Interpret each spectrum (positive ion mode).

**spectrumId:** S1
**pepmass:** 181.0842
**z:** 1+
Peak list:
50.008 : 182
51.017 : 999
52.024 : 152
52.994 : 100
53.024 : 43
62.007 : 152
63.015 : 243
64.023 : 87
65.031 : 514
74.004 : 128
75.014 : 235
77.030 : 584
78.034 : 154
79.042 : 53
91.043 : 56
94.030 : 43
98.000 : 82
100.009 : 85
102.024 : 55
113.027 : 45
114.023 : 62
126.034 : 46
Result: Tentative composition C10H13O3+. Much of the strong signal is not assigned to this ion. RT 67 s.

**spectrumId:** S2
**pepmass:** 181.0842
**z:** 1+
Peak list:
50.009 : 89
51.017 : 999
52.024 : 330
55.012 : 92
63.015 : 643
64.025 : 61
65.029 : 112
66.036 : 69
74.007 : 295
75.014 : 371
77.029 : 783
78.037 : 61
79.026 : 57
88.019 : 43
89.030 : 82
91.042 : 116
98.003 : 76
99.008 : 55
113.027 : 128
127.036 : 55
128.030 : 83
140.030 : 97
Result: Tentative composition C10H13O3+. Much of the strong signal is not assigned to this ion. RT 67 s.

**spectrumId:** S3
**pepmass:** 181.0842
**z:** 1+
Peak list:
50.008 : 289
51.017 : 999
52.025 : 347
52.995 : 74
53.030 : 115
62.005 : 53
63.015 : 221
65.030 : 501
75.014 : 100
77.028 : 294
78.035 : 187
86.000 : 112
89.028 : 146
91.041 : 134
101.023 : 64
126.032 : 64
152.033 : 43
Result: Tentative composition C10H13O3+. Much of the strong signal is not assigned to this ion. RT 68 s.

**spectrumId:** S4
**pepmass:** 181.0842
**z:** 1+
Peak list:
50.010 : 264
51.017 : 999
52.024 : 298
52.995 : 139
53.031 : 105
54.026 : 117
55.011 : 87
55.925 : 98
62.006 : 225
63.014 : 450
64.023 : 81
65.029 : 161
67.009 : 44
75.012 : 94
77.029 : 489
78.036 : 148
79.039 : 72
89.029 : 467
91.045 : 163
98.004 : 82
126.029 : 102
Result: Tentative composition C10H13O3+. Much of the strong signal is not assigned to this ion. RT 68 s.

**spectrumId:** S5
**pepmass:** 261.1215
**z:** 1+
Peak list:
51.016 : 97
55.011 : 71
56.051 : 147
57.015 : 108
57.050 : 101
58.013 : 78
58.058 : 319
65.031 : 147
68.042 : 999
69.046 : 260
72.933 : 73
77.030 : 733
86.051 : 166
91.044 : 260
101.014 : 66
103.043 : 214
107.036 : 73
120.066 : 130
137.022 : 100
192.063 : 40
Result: Tentative composition C14H17N2O3+. A better scan would help confirm this. Much of the strong signal is not assigned to this ion. RT 69 s.

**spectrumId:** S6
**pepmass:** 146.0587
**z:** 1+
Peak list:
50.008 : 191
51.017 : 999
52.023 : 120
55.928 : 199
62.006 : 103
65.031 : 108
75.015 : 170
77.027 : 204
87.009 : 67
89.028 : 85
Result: Composition C9H8NO+; not identified further. Much of the strong signal is not assigned to this ion. RT 69 s.

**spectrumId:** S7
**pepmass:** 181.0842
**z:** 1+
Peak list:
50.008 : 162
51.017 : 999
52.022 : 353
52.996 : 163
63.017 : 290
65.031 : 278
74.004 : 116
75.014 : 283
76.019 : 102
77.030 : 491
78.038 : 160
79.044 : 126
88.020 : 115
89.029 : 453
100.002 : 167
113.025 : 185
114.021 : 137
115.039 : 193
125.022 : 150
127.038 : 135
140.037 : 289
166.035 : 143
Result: Tentative composition C10H13O3+. Much of the strong signal is not assigned to this ion. RT 69 s.

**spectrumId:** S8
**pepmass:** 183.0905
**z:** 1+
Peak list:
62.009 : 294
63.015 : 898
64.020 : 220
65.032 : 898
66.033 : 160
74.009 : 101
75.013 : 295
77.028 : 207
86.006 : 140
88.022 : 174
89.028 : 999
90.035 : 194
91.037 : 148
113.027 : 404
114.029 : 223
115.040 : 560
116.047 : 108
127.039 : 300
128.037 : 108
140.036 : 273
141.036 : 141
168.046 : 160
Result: Tentative composition C12H11N2+. A better scan would help confirm this. Much of the strong signal is not assigned to this ion. RT 71 s.

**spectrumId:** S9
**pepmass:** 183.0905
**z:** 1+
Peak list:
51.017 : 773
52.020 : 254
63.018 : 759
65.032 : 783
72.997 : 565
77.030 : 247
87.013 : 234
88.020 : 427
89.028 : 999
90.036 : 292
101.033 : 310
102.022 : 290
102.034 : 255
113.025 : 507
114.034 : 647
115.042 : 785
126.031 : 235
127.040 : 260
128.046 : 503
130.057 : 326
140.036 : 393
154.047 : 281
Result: Composition C12H11N2+; not identified further. A better scan would help confirm this. Much of the strong signal is not assigned to this ion. RT 72 s.

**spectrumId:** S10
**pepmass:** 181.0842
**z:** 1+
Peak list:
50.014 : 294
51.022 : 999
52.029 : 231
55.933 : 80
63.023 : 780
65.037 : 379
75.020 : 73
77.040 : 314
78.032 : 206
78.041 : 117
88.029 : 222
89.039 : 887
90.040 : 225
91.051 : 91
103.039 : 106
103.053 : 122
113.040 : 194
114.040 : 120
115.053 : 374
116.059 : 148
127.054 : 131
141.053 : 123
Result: Tentative composition C10H13O3+. (p = 0.87). RT 74 s.
Ranked candidates for C10H12O3 [M+H]+: Anisyl acetate, COc1ccc(COC(C)=O)cc1: 0.24; none of these: 0.76
Annotated peaks: 51.022 C4H3+; 63.023 C5H3+; 65.037 C5H5+; 77.040 C6H5+; 89.039 C7H5+ (C3H8O3 lost); 103.039 C4H7O3+ (C6H6 lost); 103.053 C8H7+ (C2H6O3 lost); 113.040 C9H5+ (CH8O3 lost); 115.053 C9H7+ (CH6O3 lost); 127.054 C10H7+ (3 H2O lost); 141.053 C7H9O3+ (C3H4 lost)

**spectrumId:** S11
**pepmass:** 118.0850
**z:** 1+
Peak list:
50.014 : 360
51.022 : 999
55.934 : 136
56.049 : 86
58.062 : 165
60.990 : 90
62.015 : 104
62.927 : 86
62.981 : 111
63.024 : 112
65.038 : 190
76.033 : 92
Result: Tentative composition C5H12NO2+. (p = 0.67). RT 75 s.
Annotated peaks: 51.022 C4H3+ (CH9NO2 lost); 56.049 C3H6N+ (C2H6O2 lost); 65.038 C5H5+ (2 H2O + NH3 lost)

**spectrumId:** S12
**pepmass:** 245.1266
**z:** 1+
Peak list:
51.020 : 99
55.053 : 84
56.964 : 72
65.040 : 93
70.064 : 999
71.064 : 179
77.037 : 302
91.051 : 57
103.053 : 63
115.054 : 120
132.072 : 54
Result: [M+H]+ of C14H16N2O2; a weak lead is cyclo(L-Phe-D-Pro), O=C1NC(Cc2ccccc2)C(=O)N2CCCC12 or something close to it. (p = 0.69). RT 77 s.
Ranked candidates for C14H16N2O2 [M+H]+: cyclo(L-Phe-D-Pro), O=C1NC(Cc2ccccc2)C(=O)N2CCCC12: 0.69; none of these: 0.31
Annotated peaks: 55.053 C4H7+; 70.064 C4H8N+; 77.037 C6H5+; 91.051 C2H7N2O2+; 103.053 C8H7+; 115.054 C9H7+

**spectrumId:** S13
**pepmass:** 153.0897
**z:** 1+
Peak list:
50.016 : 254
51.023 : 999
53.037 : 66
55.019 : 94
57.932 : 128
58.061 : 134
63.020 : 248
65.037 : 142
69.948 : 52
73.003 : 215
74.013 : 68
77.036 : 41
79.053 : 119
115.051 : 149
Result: C9H13O2+; most likely C9H12O2 as [M+H]+. No structure assigned. (p = 0.79). RT 78 s.
Ranked candidates for C9H12O2 [M+H]+: Cumene hydroperoxide, CC(C)(OO)c1ccccc1: 0.38; ethylperoxymethylbenzene, CCOOCc1ccccc1: 0.04; 9-oxatricyclo[4.2.1.12,5]dec-7-en-10-ol, OC1C2CCC1C1C=CC2O1: 0.03; none of these: 0.55
Annotated peaks: 51.023 C4H3+; 53.037 C4H5+; 65.037 C5H5+ (C4H8O2 lost); 79.053 C6H7+ (C3H6O2 lost)

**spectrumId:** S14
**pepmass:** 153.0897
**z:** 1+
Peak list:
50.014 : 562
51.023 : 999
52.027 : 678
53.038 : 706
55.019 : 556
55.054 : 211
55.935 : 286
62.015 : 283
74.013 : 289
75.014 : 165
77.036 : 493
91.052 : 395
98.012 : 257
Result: C9H13O2+; most likely C9H12O2 as [M+H]+. No structure assigned. (p = 0.79). RT 79 s.
Ranked candidates for C9H12O2 [M+H]+: Trimethylhydroquinone, Cc1cc(O)c(C)c(C)c1O: 0.38; Cumene hydroperoxide, CC(C)(OO)c1ccccc1: 0.06; none of these: 0.56
Annotated peaks: 51.023 C4H3+; 53.038 C4H5+; 55.019 C3H3O+ (C6H10O lost); 55.054 C4H7+ (C5H6O2 lost); 91.052 C7H7+ (C2H6O2 lost)

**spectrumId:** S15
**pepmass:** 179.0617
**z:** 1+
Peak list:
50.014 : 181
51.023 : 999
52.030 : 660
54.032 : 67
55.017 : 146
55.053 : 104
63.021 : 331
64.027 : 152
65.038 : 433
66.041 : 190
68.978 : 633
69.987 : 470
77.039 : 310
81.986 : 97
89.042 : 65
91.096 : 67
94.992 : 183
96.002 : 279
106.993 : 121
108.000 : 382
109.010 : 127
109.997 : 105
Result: [M+H]+ of C9H10N2S; best candidate, uncertain: N,N-dimethyl-1,3-benzothiazol-2-amine, CN(C)c1nc2ccccc2s1. (p = 0.59). RT 81 s.
Ranked candidates for C9H10N2S [M+H]+: N,N-dimethyl-1,3-benzothiazol-2-amine, CN(C)c1nc2ccccc2s1: 0.59; none of these: 0.41
Annotated peaks: 51.023 C4H3+; 55.053 C4H7+; 65.038 C5H5+; 68.978 C3HS+; 77.039 C6H5+; 109.010 C6H5S+ (C3H6N2 lost)

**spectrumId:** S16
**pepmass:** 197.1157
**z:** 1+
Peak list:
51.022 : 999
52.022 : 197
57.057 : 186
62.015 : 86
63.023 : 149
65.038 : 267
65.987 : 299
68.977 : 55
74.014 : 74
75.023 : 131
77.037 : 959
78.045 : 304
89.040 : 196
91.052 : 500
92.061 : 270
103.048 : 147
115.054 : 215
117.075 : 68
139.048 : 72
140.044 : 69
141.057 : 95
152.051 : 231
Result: C11H17O3+; most likely C11H16O3 as [M+H]+. No structure assigned. (p = 0.80). RT 81 s.
Annotated peaks: 51.022 C4H3+; 63.023 C5H3+; 65.038 C5H5+; 77.037 C6H5+; 89.040 C7H5+; 115.054 C9H7+ (C2H10O3 lost)

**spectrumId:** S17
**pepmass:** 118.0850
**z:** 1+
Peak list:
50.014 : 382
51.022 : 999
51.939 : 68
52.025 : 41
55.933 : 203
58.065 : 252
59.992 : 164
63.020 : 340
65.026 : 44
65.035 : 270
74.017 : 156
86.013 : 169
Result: Composition C5H12NO2+; not identified further. A better scan would help confirm this. (p = 0.96). RT 82 s.
Annotated peaks: 51.022 C4H3+ (CH9NO2 lost); 58.065 C3H8N+ (C2H4O2 lost)

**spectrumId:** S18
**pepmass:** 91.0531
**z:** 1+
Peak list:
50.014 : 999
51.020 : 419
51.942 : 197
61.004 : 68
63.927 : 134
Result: Tentative composition C7H7+. A better scan would help confirm this. (p = 0.82). RT 83 s.

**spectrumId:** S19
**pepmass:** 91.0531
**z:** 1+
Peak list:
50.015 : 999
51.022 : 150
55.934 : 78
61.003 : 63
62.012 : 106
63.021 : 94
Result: Tentative composition C7H7+. (p = 0.79). RT 83 s.
Annotated peaks: 51.022 C4H3+ (C3H4 lost)

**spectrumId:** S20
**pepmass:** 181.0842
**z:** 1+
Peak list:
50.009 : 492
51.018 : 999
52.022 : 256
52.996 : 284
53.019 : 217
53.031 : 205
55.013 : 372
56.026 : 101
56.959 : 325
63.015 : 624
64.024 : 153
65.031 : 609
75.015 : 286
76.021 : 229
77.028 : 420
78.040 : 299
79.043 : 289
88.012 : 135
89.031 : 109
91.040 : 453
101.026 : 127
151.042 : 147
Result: Tentative composition C10H13O3+. Much of the strong signal is not assigned to this ion. RT 85 s.

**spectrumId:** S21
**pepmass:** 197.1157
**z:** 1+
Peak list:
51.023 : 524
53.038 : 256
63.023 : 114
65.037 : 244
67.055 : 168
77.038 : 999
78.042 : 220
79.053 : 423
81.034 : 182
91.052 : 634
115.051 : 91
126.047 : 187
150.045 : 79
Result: C11H17O3+; most likely C11H16O3 as [M+H]+. No structure assigned. (p = 0.83). RT 86 s.
Annotated peaks: 51.023 C4H3+; 53.038 C4H5+; 63.023 C5H3+; 65.037 C5H5+; 67.055 C5H7+; 77.038 C6H5+; 79.053 C6H7+; 81.034 C5H5O+

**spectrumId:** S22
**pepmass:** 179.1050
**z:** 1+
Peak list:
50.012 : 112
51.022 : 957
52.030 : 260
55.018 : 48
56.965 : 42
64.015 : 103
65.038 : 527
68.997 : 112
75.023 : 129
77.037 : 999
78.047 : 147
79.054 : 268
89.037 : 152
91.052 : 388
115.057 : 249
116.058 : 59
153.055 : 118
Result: Composition C11H15O2+; not identified further. (p = 0.99). RT 87 s.
Annotated peaks: 51.022 C4H3+; 55.018 C3H3O+; 65.038 C5H5+; 68.997 C3HO2+; 79.054 C6H7+; 89.037 C7H5+ (C4H10O2 lost)

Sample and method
Sample origin: Antarctic bacteria
MS platform: Agilent QTOF
Preparation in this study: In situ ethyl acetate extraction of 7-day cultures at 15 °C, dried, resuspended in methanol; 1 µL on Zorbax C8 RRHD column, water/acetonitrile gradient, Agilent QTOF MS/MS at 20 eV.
Sample metadata: medium: CGA
Project: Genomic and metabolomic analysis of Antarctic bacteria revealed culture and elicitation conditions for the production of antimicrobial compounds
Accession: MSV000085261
